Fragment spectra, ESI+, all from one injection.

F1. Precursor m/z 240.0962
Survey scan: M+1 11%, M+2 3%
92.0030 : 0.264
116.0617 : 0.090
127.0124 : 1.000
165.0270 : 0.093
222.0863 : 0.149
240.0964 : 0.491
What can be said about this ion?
The ion is C13H17ClNO+. The selected precursor is its M+2 isotope peak. Eluted at 243 s. CE 53.

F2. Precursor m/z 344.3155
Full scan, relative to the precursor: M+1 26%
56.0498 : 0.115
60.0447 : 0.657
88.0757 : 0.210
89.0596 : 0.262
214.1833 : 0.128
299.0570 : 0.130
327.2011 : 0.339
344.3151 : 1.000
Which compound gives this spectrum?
Tentative composition C20H42NO3+. Eluted at 243 s. CE 53.
Peak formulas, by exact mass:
  56.0498: C3H6N+
  60.0447: C2H6NO+
  88.0757: C4H10NO+
  344.3151: precursor

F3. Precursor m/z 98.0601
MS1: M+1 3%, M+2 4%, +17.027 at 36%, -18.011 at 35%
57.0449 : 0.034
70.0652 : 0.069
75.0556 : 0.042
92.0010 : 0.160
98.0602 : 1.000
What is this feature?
Tentative composition C5H8NO+. Eluted at 243 s. CE 53.

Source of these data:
Instrument: Thermo Q Exactive Orbitrap
Run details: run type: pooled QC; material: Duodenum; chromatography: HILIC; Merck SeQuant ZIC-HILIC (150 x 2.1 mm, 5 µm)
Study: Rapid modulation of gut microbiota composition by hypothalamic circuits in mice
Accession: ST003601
